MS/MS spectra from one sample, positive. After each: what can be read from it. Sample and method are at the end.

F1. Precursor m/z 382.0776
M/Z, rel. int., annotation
83.059, 8, 
112.051, 13, 
125.072, 8, 
129.104, 10, 
133.043, 8, 
136.061, 27, C4H10NO4+
139.085, 8, 
141.024, 8, 
142.019, 8, 
148.058, 8, 
152.081, 9, 
156.082, 8, 
160.042, 17, 
162.079, 14, 
163.119, 8, 
173.084, 9, 
174.054, 9, C10H8NO2+
178.051, 70, 
186.059, 9, 
189.067, 8, 
190.063, 16, C11H10O3+•
192.056, 16, C14H8O+•
200.080, 8, 
206.045, 100, C10H8NO4+ (loss of C6H8O6)
207.056, 8, 
215.141, 8, 
218.993, 8, 
234.062, 11, C8H12NO7+ (loss of C8H4O3)
236.061, 9, 
241.124, 9, 
252.008, 8, 
252.072, 71, 
253.070, 19, C12H13O6+ (loss of C4H3NO4)
308.083, 8, 
360.132, 8, 
362.179, 8, 
Best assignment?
Tentative composition C16H16NO10+. Retention 59 s.

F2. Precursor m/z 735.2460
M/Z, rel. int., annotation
106.065, 16, C7H8N+
116.069, 3, 
128.052, 7, C6H10NS+
134.060, 5, C8H8NO+
147.089, 5, 
148.076, 5, C9H10NO+
151.087, 18, C8H11N2O+
160.043, 20, C6H10NO2S+
161.045, 4, 
164.065, 4, 
174.059, 33, C7H12NO2S+
175.061, 4, 
175.086, 30, C10H11N2O+
189.070, 17, C15H9+
191.085, 15, 
192.066, 8, C10H10NO3+
201.068, 4, 
204.086, 3, 
209.092, 9, C10H13N2O3+
216.084, 5, C13H14NS+
250.087, 4, C16H12NO2+
261.105, 10, 
262.092, 6, 
274.091, 3, 
278.133, 7, 
279.115, 17, 
289.105, 4, 
306.128, 6, 
307.110, 57, 
308.113, 16, 
324.137, 100, 
325.138, 19, 
326.137, 8, 
333.088, 3, 
351.097, 5, 
368.125, 18, 
Which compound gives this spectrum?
Tentative composition C32H43N6O10S2+. Likely class: Carboxylic acids and derivatives. Retention 78 s.
Possible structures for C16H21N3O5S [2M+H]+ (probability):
  CC1(C)SC(C(NC(=O)C(N)c2ccccc2)C(=O)O)NC1C(=O)O: 0.30
  none of these: 0.70

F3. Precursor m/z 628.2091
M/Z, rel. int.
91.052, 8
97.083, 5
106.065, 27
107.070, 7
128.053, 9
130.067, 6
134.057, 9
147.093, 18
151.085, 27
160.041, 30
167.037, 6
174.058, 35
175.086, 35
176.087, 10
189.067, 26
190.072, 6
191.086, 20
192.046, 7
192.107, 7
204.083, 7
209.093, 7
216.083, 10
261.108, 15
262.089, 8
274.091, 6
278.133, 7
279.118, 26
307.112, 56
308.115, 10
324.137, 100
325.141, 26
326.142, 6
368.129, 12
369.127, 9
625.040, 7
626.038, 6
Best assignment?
Low-mass fragments fit 106.065 C7H8N+. Retention 81 s.

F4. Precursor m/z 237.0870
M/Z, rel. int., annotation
92.049, 8, C6H6N+ (loss of C5H7NO4)
110.059, 5, C6H8NO+ (loss of C5H5NO3)
120.044, 100, C7H6NO+ (loss of C4H7NO3)
121.029, 13, C7H5O2+ (loss of C4H8N2O2)
121.047, 7, 
162.055, 18, C9H8NO2+ from *C(=O)c1ccc(NC(C)=O)cc1
163.056, 4, 
Best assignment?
Likely 2-[(4-acetamidobenzoyl)amino]acetic acid, CC(=O)Nc1ccc(C(=O)NCC(=O)O)cc1 (C11H12N2O4, [M+H]+). Likely class: Benzene and substituted derivatives. Retention 99 s.
Possible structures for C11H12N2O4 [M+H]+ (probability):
  2-[(4-acetamidobenzoyl)amino]acetic acid, CC(=O)Nc1ccc(C(=O)NCC(=O)O)cc1: 0.75
  none of these: 0.25

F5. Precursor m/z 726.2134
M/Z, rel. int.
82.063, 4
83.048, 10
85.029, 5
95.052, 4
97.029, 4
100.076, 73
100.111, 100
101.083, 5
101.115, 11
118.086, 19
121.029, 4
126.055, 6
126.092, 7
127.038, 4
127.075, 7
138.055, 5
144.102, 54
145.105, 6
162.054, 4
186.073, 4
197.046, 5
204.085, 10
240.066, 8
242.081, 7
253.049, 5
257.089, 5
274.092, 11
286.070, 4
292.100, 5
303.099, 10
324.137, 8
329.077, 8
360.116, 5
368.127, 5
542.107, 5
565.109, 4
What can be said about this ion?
Low-mass fragments fit 126.092 C7H12NO+, 118.086 C5H12NO2+, 100.111 C6H14N+, 100.076 C5H10NO+. Tentative formulas, best first: C25H44NO21S+ (96% of fragment height). Retention 98 s.

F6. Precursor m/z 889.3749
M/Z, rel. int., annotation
121.026, 5, 
126.055, 28, C6H8NO2+
132.101, 9, C6H14NO2+
138.057, 16, 
142.131, 6, 
144.066, 20, 
145.064, 6, C10H9O+
167.033, 9, C8H7O4+
168.067, 11, C11H8N2+•
179.035, 7, 
186.077, 40, C11H10N2O+•
187.077, 9, 
187.141, 8, 
188.061, 6, 
196.064, 6, 
197.048, 9, 
204.086, 100, C8H14NO5+
205.092, 8, 
214.079, 9, 
233.149, 76, C10H21N2O4+
234.150, 18, 
274.092, 52, C11H16NO7+
274.141, 6, 
275.094, 19, 
283.052, 6, 
292.103, 23, C11H18NO8+
316.129, 6, C16H18N3O4+
366.140, 13, C14H24NO10+
367.143, 5, 
389.150, 6, 
419.660, 7, 
436.227, 25, 
474.200, 7, C27H28N3O5+
596.758, 5, 
636.230, 5, 
657.238, 11, C25H41N2O18+
Identity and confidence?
Tentative composition C35H61N4O22+. Retention 64 s.

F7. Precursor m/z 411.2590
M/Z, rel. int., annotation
84.080, 5, C5H10N+
114.036, 8, 
116.070, 15, C5H10NO2+
128.071, 4, C6H10NO2+
130.085, 4, 
136.063, 6, 
140.067, 3, 
144.066, 4, C6H10NO3+
160.042, 12, 
162.042, 6, 
171.147, 5, 
199.106, 4, 
203.103, 11, C8H15N2O4+
213.123, 100, C10H17N2O3+ (loss of C10H18N2O2)
214.126, 12, 
224.142, 3, 
225.123, 7, C11H17N2O3+ (loss of C9H18N2O2)
231.096, 6, C9H15N2O5+ (loss of C11H20N2)
273.144, 5, C12H21N2O5+ (loss of C8H14N2)
Identity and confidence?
Tentatively CC(C)C(N)C(=O)NC(C(=O)N1CCCC1C(=O)N1CCCC1C(=O)O)C(C)C or a related isomer (C20H34N4O5, [M+H]+). Likely class: Polypeptides. Retention 101 s.
Possible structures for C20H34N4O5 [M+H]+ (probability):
  CC(C)C(N)C(=O)NC(C(=O)N1CCCC1C(=O)N1CCCC1C(=O)O)C(C)C: 0.70
  none of these: 0.30

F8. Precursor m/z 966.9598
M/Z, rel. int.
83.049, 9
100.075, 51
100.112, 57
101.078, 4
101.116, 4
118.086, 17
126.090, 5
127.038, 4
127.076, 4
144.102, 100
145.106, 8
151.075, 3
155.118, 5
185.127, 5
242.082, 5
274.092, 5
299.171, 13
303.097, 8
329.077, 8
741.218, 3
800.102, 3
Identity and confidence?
Low-mass fragments fit 118.086 C5H12NO2+, 100.112 C6H14N+. Retention 104 s.

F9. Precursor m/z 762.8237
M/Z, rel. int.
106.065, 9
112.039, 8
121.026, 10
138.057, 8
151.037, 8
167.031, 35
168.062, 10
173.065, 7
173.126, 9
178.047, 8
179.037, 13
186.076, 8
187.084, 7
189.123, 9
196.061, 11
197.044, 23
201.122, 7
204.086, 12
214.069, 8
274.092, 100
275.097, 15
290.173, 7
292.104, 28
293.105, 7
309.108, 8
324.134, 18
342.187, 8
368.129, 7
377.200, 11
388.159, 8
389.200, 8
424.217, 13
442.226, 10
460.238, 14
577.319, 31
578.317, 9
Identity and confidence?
Low-mass fragments fit 112.039 C5H6NO2+, 106.065 C7H8N+. Retention 82 s.

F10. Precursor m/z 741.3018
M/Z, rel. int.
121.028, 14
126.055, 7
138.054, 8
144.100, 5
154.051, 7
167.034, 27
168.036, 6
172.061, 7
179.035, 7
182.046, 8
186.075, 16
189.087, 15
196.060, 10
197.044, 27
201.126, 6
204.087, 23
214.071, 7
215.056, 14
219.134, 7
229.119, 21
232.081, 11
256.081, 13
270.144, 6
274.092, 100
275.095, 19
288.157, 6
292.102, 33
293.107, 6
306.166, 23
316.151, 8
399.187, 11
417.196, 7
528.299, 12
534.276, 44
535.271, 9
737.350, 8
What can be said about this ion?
Tentative formulas, best first: C29H49N4O18+ (97% of fragment height). Retention 94 s.

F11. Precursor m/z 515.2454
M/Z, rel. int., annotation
49.953, 7, 
96.046, 9, 
127.088, 12, 
131.115, 9, 
138.054, 7, C7H8NO2+
140.004, 8, 
141.102, 21, C7H13N2O+
149.067, 10, 
155.082, 38, C7H11N2O2+
157.094, 8, 
169.099, 15, 
169.176, 8, 
173.131, 8, C13H17+
186.123, 57, C8H16N3O2+
189.089, 8, C8H9N6+
197.043, 8, 
204.098, 9, C7H14N3O4+
205.080, 34, 
218.122, 8, 
229.122, 10, C15H17O2+
231.112, 8, C13H15N2O2+
236.134, 9, C7H18N5O4+
240.018, 9, 
241.099, 8, 
281.163, 10, 
285.127, 8, 
302.134, 100, C12H20N3O6+
303.137, 15, 
304.139, 12, 
353.152, 9, C13H25N2O9+ (loss of C8H10N4)
354.186, 8, C13H28N3O8+ (loss of C8H7N3O)
358.098, 8, C12H16N5O8+ (loss of C9H19NO)
417.139, 12, 
433.168, 8, 
453.147, 8, 
512.280, 9, 
Which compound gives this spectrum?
Likely formula C21H34N6O9 ([M+H]+, ion C21H35N6O9+). Likely class: Carboxylic acids and derivatives. This scan alone may not settle the call. Retention 64 s.
Possible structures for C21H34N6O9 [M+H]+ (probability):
  CC(C)C(NC(=O)C(N)CC(N)=O)C(=O)N1CCCC1C(=O)NCC(=O)NC(CCC(=O)O)C(=O)O (in silico): 0.19
  none of these: 0.81

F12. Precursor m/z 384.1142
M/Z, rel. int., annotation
98.035, 8, C3H4N3O+
112.047, 10, 
121.045, 9, 
123.029, 8, 
124.044, 9, 
127.091, 9, 
136.062, 51, C5H6N5+ protonated adenine
137.040, 10, 
144.072, 9, 
148.071, 22, C4H10N3O3+
162.075, 20, C6H12NO4+
172.077, 14, 
173.083, 8, C9H9N4+
186.048, 8, 
187.148, 9, 
188.057, 23, 
190.062, 21, C11H10O3+•
191.068, 10, 
192.052, 33, C7H6N5O2+ (loss of C7H12O6)
195.114, 9, C10H15N2O2+ (loss of C4H3N3O6)
196.066, 9, 
197.043, 9, C9H9O5+ (loss of C5H9N5O3)
203.040, 8, C5H7N4O5+ (loss of C9H11NO3)
204.094, 9, 
206.065, 26, 
206.122, 9, 
211.103, 10, 
216.053, 12, 
234.063, 34, C9H8N5O3+ (loss of C5H10O5)
235.063, 10, C13H7N4O+ (loss of CH11NO7)
238.088, 19, 
252.072, 100, C9H10N5O4+ from *n1cnc2c(NC(CC(=O)O)C(=O)O)ncnc21
294.985, 8, 
309.017, 8, 
316.126, 9, 
337.116, 8, 
What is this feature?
Likely S-N6-succinyladenosine, O=C(O)CC(Nc1ncnc2c1ncn2C1OC(CO)C(O)C1O)C(=O)O (C14H17N5O8, [M+H]+). Retention 62 s.
Possible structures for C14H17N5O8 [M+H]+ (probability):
  S-N6-succinyladenosine, O=C(O)CC(Nc1ncnc2c1ncn2C1OC(CO)C(O)C1O)C(=O)O: 0.82
  none of these: 0.18

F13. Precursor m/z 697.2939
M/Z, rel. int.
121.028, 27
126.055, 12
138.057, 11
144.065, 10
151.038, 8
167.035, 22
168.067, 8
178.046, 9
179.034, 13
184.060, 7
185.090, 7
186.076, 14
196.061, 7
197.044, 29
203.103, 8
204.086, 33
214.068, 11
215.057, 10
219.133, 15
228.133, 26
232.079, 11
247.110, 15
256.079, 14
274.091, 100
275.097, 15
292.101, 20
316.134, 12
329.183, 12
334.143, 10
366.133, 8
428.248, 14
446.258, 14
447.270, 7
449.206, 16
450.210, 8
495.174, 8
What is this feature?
Low-mass fragments fit 144.065 C6H10NO3+, 126.055 C6H8NO2+. Retention 99 s.

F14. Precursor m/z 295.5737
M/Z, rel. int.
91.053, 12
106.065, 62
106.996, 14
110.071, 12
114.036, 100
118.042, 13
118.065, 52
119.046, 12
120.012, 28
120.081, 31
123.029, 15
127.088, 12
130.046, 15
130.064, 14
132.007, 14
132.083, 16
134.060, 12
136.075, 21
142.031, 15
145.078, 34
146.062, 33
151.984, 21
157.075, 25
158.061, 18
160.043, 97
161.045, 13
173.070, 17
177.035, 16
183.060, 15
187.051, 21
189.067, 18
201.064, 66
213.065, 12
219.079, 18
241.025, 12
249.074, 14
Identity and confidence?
No annotation. Retention 102 s.

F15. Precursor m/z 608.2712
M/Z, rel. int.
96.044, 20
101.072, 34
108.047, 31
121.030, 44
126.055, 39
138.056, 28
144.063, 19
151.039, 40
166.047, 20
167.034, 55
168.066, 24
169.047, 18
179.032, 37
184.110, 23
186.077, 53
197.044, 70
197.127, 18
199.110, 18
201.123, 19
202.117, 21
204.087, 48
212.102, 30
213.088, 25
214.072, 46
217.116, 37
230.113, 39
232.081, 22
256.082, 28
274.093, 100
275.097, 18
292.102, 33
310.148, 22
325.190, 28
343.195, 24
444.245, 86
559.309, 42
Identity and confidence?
Low-mass fragments fit 138.056 C7H8NO2+, 126.055 C6H8NO2+, 101.072 C4H9N2O+. Retention 52 s.

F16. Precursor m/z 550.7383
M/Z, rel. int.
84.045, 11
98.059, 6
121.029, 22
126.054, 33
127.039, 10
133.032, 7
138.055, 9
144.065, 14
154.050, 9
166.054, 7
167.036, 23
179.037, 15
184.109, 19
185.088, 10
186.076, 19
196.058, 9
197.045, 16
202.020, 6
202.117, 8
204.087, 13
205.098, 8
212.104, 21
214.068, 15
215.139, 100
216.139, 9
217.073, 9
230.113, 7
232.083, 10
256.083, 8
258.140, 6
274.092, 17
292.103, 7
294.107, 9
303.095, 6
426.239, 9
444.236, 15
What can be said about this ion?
Low-mass fragments fit 144.065 C6H10NO3+, 127.039 C6H7O3+, 84.045 C4H6NO+. Retention 55 s.

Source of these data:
Species: Mus musculus
Mass spectrometer: impact
Material: feces
Genotype: ApoE knockout
Project: ApoE-Knockout Mice Hypoxia Antibiotics
